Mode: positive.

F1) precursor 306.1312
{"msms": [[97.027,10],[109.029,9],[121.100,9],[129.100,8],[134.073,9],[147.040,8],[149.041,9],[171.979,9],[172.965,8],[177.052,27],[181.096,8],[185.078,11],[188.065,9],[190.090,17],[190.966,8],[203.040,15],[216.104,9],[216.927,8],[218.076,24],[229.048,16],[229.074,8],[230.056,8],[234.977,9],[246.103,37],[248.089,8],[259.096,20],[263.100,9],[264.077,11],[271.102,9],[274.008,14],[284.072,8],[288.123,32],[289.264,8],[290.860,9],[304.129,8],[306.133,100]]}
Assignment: Ion formula probably C16H20NO5+. This scan alone may not settle the call. Observed at 101 s.

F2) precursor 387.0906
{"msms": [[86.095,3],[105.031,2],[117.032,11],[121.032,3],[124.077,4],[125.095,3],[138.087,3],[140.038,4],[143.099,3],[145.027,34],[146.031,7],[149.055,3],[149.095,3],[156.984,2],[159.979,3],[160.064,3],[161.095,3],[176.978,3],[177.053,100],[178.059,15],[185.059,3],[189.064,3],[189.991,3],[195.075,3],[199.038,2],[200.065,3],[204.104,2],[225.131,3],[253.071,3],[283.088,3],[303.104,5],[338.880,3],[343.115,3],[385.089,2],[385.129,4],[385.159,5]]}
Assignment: Ion formula C16H19O11+; adduct and structure open. This scan alone may not settle the call. Much of the strong signal is not assigned to this ion. Observed at 101 s.

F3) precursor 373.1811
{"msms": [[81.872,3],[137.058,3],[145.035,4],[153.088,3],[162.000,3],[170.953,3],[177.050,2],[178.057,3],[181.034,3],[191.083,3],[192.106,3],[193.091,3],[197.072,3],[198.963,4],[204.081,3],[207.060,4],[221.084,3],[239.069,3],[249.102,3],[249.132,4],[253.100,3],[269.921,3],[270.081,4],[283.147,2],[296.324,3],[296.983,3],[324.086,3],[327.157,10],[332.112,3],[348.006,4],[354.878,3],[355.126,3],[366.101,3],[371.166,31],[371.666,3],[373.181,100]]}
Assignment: Ion formula probably C16H30NaO8+. This ion alone may not settle the call. Observed at 102 s.

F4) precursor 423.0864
{"msms": [[85.025,2,"C2H6NaO2+"],[88.081,2],[110.984,2],[120.048,2],[121.065,2,"C8H9O+"],[145.028,11,"C9H5O2+"],[146.032,2],[147.042,9,"C7H8NaO2+"],[149.059,3,"C9H9O2+"],[150.065,3],[177.054,25,"C10H9O3+"],[179.046,2,"C11H8NaO+"],[180.073,2],[189.016,2,"C8H6NaO4+"],[192.025,2],[199.035,11,"C10H8NaO3+"],[207.014,2,"C6H7O8+"],[209.075,2],[217.042,3],[219.023,2],[239.116,2],[243.009,2,"C7H8NaO8+"],[247.042,32,"C7H12NaO8+"],[248.038,2],[249.111,4],[259.069,2],[299.116,2],[311.124,3],[335.122,3],[336.004,2],[341.092,2],[357.058,2],[359.043,2],[385.057,3],[402.067,2],[423.088,100,"C17H20NaO11+ (precursor)"]]}
Assignment: C17H20NaO11+; most likely C17H20O11 as [M+Na]+. No structure assigned. This scan alone may not settle the call. Observed at 103 s.
Structure candidates for C17H20O11 [M+Na]+, most likely first: 0.17 COc1cc(C=CC(=O)OC(C(=O)O)C(O)C(OC)C(O)C(=O)O)ccc1O | 0.83 not listed

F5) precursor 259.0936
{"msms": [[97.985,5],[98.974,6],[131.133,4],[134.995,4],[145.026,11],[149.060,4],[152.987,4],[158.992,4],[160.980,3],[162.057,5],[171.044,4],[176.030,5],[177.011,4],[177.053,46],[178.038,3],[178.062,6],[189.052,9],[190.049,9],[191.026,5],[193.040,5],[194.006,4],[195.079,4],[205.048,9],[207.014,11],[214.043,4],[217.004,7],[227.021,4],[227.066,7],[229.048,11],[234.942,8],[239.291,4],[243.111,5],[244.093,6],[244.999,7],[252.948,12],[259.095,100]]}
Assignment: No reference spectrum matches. No formula scored well. Mass differences fit CH4O to 227.066. Observed at 104 s.

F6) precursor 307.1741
{"msms": [[114.102,4,"C5H12N3+"],[117.033,2],[127.035,2],[131.129,2],[145.027,16],[146.030,2],[149.057,3],[177.053,72],[178.056,5],[248.126,4],[290.148,3,"C15H20N3O3+ loss of NH3"],[307.175,100,"C15H23N4O3+ (precursor)"]]}
Assignment: C15H23N4O3+; most likely C15H22N4O3 as [M+H]+. No structure assigned. This scan alone may not settle the call. Observed at 104 s.
Structure candidates for C15H22N4O3 [M+H]+, most likely first: 0.31 Feruloyl agmatine, COc1cc(C=CC(=O)NCCCCNC(=N)N)ccc1O | 0.69 not listed

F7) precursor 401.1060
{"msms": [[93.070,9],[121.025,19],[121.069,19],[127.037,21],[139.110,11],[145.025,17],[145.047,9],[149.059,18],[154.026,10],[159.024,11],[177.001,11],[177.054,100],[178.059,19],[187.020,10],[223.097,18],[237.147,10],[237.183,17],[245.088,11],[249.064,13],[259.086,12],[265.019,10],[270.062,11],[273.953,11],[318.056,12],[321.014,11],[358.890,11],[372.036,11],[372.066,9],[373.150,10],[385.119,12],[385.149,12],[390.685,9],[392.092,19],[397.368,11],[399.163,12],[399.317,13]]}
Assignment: Ion formula C17H21O11+; adduct and structure open. This scan alone may not settle the call. Much of the strong signal is not assigned to this ion. Observed at 105 s.

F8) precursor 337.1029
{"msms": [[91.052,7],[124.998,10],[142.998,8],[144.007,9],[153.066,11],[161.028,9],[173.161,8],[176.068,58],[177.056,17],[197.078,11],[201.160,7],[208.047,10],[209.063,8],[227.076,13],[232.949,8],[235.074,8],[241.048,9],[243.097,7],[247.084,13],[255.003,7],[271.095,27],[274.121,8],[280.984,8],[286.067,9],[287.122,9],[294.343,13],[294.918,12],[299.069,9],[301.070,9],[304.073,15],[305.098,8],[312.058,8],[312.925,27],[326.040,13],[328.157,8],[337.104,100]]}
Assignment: Ion formula probably C18H18NaO5+. This scan alone may not settle the call. Observed at 106 s.

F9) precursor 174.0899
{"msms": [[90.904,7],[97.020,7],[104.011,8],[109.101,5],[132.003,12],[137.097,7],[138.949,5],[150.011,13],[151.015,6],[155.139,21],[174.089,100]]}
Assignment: Ion formula probably C11H12NO+. This scan alone may not settle the call. Observed at 106 s.

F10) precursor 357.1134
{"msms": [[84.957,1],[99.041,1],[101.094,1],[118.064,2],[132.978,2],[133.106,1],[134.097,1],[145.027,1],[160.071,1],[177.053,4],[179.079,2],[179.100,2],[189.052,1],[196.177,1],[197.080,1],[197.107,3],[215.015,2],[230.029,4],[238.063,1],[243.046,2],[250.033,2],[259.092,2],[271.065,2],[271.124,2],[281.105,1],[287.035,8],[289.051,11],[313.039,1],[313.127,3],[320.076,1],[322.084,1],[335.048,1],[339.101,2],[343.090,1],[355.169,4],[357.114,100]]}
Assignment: Ion formula probably C14H22NaO9+. This ion alone may not settle the call. Observed at 108 s.

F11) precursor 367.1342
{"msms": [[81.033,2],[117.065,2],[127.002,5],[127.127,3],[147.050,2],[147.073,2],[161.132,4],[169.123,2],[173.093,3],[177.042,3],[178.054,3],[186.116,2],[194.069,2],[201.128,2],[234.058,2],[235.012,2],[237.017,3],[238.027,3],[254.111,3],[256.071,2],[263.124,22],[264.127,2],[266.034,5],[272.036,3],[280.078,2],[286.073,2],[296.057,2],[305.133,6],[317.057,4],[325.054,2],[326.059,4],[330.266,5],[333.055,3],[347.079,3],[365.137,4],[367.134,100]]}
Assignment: Ion formula probably C16H24NaO8+. This scan alone may not settle the call. Observed at 110 s.

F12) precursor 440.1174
{"msms": [[82.074,3],[85.065,3],[131.050,3],[136.115,3],[141.049,4],[153.127,17,"C10H17O+"],[162.054,3],[162.996,3],[167.112,3],[176.123,3],[177.034,6],[178.045,6],[179.031,3],[192.026,3],[192.064,100,"C10H10NO3+"],[193.049,23,"C10H9O4+"],[193.073,12],[194.056,4],[201.078,3],[229.035,3],[251.988,3],[258.110,3],[260.093,3],[264.063,4],[267.091,3],[269.064,3],[298.027,3],[313.056,4],[341.285,3],[357.126,3],[360.009,3],[378.843,3],[391.158,3],[395.126,8],[400.032,4],[438.167,3]]}
Assignment: C19H22NO11+; most likely C19H21NO11 as [M+H]+. No structure assigned. Likely class: Organooxygen compounds. This scan alone may not settle the call. Observed at 112 s.

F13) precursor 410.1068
{"msms": [[162.053,100,"C9H8NO2+"],[163.057,13],[174.051,3],[228.102,6,"C14H14NO2+"],[246.113,5,"C14H16NO3+"],[408.164,9],[410.108,10,"C18H20NO10+ (precursor)"]]}
Assignment: C18H20NO10+; most likely C18H19NO10 as [M+H]+. No structure assigned. Observed at 114 s.
Structure candidates for C18H19NO10 [M+H]+, most likely first: 0.12 O=C(O)CC(=O)OCC1OC(Oc2cccc3ccc(O)nc23)C(O)C(O)C1O (in silico) | 0.88 not listed

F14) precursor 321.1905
{"msms": [[98.975,5],[100.087,4,"C4H10N3+"],[123.042,4],[145.026,18],[145.140,3],[153.053,4,"C8H9O3+"],[165.052,5],[175.033,4],[176.021,4],[177.053,100],[186.968,4],[188.997,3],[190.017,5],[190.087,7,"C11H12NO2+"],[192.976,3],[207.067,4],[211.018,4],[222.047,5],[232.987,4],[235.007,7],[237.029,4],[239.884,3],[247.147,7],[248.129,6,"C14H18NO3+ loss of C2H7N3"],[256.905,4],[270.065,5],[273.815,8],[275.107,5],[276.993,7],[278.004,7],[298.911,5],[299.076,5],[300.089,3],[301.071,4],[302.079,6],[321.192,84,"C16H25N4O3+ (precursor)"]]}
Assignment: C16H25N4O3+; most likely C16H24N4O3 as [M+H]+. No structure assigned. Likely class: Cinnamic acids and derivatives. This scan alone may not settle the call. Observed at 114 s.
Structure candidates for C16H24N4O3 [M+H]+, most likely first: 0.16 COc1cc(C=CC(=O)NCCCCCNC(=N)N)ccc1O (in silico) | 0.04 CNCCCCN=C(N)NC(=O)C=Cc1ccc(O)c(OC)c1 | 0.80 not listed

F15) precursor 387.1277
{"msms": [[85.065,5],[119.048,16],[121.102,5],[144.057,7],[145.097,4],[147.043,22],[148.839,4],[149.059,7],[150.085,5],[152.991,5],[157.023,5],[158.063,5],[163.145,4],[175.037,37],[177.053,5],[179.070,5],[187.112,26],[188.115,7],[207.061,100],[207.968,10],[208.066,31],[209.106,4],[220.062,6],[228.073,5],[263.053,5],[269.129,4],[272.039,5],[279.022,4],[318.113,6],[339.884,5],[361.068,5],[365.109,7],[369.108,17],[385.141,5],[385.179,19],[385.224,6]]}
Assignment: Ion formula probably C17H23O10+. Much of the strong signal is not assigned to this ion. Observed at 114 s.

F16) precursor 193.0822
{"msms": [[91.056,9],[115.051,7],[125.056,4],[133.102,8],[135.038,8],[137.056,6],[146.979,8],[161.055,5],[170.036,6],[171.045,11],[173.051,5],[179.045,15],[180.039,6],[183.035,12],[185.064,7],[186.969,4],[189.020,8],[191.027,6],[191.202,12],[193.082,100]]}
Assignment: Ion formula probably C9H14NaO3+. This scan alone may not settle the call. Observed at 115 s.

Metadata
Sample origin: Citrus sinensis
MS platform: maXis 4G
Study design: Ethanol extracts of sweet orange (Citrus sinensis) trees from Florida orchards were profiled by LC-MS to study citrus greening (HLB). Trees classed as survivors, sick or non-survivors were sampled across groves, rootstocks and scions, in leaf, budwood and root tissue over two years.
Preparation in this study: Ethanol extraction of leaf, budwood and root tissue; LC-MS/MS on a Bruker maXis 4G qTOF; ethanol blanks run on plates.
Sample: disease rating: 3; strain: Parson Brown scion; genotype: rootstock Sour Orange; setting: orchard grove; extract: ethanol; health: Sick; material: Leaf
Dataset: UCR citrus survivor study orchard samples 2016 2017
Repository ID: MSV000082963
